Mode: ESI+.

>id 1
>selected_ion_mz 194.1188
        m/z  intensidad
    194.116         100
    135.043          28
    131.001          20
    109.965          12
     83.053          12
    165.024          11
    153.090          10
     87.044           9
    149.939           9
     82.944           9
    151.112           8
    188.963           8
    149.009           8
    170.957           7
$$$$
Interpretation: Tentative composition C11H16NO2+. This scan alone may not settle the call. Retention time: 4.5 min.

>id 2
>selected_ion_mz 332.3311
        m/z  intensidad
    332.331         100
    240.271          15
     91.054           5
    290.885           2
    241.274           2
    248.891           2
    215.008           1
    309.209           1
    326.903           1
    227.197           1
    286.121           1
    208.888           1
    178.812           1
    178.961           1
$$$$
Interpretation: Composition C23H42N+; not identified further. Retention time: 5.1 min.

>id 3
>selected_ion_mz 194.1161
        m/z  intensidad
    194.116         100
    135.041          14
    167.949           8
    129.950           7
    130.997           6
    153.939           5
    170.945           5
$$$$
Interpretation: Composition C11H16NO2+; not identified further. This scan alone may not settle the call. Retention time: 6.2 min.

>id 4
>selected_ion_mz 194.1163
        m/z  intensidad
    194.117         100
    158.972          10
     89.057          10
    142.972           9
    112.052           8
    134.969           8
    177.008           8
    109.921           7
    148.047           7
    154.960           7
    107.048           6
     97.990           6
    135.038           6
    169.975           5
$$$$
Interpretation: Tentative composition C11H16NO2+. This scan alone may not settle the call. Retention time: 5.1 min.

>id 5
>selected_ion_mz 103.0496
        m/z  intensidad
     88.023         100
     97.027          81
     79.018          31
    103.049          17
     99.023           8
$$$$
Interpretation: Tentative composition C3H7N2O2+. This scan alone may not settle the call. Much of the strong signal is not assigned to this ion. Retention time: 6.4 min.

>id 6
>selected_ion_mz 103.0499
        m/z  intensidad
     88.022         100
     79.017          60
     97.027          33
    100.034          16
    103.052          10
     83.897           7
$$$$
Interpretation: Tentative composition C3H7N2O2+. This scan alone may not settle the call. Much of the strong signal is not assigned to this ion. Retention time: 5.8 min.

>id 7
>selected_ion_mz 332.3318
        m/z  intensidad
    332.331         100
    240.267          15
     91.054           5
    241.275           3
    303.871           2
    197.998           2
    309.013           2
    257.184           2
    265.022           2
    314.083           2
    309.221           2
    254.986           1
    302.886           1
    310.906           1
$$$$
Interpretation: Tentatively Benzyl-dimethyl-tetradecylammonium, CCCCCCCCCCCCCC[N+](C)(C)Cc1ccccc1 or a related isomer (C23H42N, [M]+). Confidence 0.61. Retention time: 5.1 min.
Possible structures (probability): Benzyl-dimethyl-tetradecylammonium, CCCCCCCCCCCCCC[N+](C)(C)Cc1ccccc1 as [M]+, p=0.61; N-benzyl-14-methylpentadecan-1-amine, CC(C)CCCCCCCCCCCCCNCc1ccccc1 as [M+H]+, p=0.04; N-benzylhexadecan-1-amine, CCCCCCCCCCCCCCCCNCc1ccccc1 as [M+H]+, p=0.03; not listed, p=0.32
Annotated peaks: 91.054 C7H7+; 240.267 C16H34N+ (C7H8 lost); 332.331 C23H42N+ (precursor)

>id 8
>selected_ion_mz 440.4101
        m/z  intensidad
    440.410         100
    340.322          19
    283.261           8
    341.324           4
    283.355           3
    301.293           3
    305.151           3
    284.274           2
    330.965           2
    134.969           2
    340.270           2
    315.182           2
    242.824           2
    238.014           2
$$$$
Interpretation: Tentative composition C27H54NO3+. Confidence 0.63. Retention time: 5.5 min.
Annotated peaks: 283.261 C18H35O2+; 340.322 C21H42NO2+; 440.410 C27H54NO3+ (precursor)

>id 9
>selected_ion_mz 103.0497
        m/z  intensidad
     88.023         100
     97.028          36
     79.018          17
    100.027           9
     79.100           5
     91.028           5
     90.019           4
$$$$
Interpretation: Tentative composition C3H7N2O2+. This scan alone may not settle the call. Much of the strong signal is not assigned to this ion. Retention time: 5.4 min.

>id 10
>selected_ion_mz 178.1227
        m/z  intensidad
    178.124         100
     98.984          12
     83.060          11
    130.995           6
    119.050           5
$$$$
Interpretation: Tentative composition C11H16NO+. Retention time: 6.2 min.

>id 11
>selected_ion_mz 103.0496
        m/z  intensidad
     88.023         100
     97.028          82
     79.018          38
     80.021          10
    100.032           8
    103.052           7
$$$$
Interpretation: Tentative composition C3H7N2O2+. This scan alone may not settle the call. Much of the strong signal is not assigned to this ion. Retention time: 5.0 min.

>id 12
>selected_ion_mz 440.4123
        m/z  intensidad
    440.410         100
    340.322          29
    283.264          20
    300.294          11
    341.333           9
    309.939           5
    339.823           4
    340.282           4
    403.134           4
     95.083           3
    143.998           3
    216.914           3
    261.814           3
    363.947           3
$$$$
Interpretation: Tentative composition C27H54NO3+. This scan alone may not settle the call. Retention time: 5.5 min.

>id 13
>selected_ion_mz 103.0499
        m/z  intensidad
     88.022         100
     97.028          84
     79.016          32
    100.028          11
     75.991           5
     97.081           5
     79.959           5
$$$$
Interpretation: Tentative composition C3H7N2O2+. This scan alone may not settle the call. Much of the strong signal is not assigned to this ion. Retention time: 5.2 min.

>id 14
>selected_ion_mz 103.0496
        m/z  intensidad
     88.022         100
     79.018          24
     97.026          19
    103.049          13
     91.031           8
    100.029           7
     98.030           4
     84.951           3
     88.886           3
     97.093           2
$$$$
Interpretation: Tentative composition C3H7N2O2+. This scan alone may not settle the call. Much of the strong signal is not assigned to this ion. Retention time: 5.5 min.

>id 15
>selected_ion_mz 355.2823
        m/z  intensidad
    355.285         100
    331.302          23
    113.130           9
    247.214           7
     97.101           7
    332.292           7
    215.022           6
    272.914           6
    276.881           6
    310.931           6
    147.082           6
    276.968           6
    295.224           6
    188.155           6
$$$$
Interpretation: Tentative composition C21H39O4+. This scan alone may not settle the call. Retention time: 6.2 min.

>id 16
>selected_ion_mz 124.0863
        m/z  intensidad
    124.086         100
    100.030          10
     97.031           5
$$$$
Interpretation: Tentative composition C6H10N3+. This scan alone may not settle the call. Retention time: 6.1 min.

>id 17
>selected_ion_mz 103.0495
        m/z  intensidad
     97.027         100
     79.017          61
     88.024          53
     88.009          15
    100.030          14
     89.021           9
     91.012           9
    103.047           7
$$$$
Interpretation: Tentative composition C3H7N2O2+. This scan alone may not settle the call. Much of the strong signal is not assigned to this ion. Retention time: 5.9 min.

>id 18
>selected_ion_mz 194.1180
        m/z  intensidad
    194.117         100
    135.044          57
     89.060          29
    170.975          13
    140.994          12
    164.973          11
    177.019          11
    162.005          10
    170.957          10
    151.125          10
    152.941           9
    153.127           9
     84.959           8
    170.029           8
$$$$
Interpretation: Tentative composition C11H16NO2+. Retention time: 4.8 min.

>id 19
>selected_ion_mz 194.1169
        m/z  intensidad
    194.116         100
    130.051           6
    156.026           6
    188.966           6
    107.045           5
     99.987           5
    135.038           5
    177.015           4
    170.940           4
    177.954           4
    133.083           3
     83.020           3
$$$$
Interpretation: Tentative composition C11H16NO2+. This scan alone may not settle the call. Retention time: 5.1 min.

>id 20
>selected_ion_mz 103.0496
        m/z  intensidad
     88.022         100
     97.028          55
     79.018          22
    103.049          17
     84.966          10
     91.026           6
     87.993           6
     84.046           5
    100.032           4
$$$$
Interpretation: Tentative composition C3H7N2O2+. This scan alone may not settle the call. Much of the strong signal is not assigned to this ion. Retention time: 5.9 min.

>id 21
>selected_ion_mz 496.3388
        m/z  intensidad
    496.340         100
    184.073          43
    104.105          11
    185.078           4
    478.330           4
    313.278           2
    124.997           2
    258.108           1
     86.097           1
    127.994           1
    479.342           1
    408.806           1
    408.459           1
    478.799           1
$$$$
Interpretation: Composition C24H51NO7P+; not identified further. This scan alone may not settle the call. Confidence 0.94. Retention time: 4.5 min.
Annotated peaks: 184.073 C5H15NO4P+; 478.330 C24H49NO6P+ (H2O lost); 496.340 C24H51NO7P+ (precursor)

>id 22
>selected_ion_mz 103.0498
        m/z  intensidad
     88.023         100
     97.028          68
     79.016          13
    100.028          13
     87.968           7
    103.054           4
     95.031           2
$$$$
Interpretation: Tentative composition C3H7N2O2+. This scan alone may not settle the call. Much of the strong signal is not assigned to this ion. Retention time: 6.3 min.

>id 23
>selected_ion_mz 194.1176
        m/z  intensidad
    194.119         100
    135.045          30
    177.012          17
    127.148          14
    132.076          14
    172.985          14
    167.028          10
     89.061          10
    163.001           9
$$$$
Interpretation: Tentative composition C11H16NO2+. Retention time: 6.2 min.

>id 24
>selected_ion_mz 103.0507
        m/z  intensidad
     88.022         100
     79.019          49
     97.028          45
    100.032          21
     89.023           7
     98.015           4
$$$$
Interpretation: Tentative composition C3H7N2O2+. Much of the strong signal is not assigned to this ion. Retention time: 4.8 min.

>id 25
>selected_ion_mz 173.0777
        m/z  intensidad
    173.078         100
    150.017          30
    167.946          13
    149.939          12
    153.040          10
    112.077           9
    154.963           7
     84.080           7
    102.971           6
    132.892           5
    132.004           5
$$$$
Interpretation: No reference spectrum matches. No confident formula. Retention time: 4.5 min.

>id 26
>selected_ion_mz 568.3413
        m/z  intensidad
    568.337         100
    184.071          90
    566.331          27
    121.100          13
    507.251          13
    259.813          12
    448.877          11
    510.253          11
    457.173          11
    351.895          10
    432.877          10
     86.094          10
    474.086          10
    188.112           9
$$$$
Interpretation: Tentative composition C30H51NO7P+. Retention time: 4.2 min.

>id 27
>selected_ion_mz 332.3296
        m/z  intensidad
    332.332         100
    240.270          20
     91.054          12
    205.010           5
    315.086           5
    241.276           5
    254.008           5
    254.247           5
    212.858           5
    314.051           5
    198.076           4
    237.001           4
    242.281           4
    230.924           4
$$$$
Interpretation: Tentatively Benzyl-dimethyl-tetradecylammonium, CCCCCCCCCCCCCC[N+](C)(C)Cc1ccccc1 or a related isomer (C23H42N, [M]+). Retention time: 5.1 min.

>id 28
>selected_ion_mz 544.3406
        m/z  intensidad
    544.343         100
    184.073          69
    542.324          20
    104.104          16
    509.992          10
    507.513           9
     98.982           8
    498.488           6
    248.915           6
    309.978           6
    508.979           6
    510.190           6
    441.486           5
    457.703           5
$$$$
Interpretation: A weak lead: LPC 20:4, C28H50NO7P, [M+H]+. Confidence 0.58. Retention time: 4.2 min.
Annotated peaks: 184.073 C5H15NO4P+; 544.343 C28H51NO7P+ (precursor)

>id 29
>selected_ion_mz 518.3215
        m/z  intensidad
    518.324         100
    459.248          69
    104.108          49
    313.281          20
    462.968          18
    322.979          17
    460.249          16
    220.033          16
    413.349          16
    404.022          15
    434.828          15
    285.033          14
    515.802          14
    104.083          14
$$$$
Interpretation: Probably LPC 16:0, C24H50NO7P, as [M+Na]+. Retention time: 4.5 min.

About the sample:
Organism or sample type: Mus musculus
Instrument: Bruker impact HD (Q-TOF)
Preparation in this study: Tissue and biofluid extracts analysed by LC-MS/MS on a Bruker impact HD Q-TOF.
Time: embryonic day 17.5
Title: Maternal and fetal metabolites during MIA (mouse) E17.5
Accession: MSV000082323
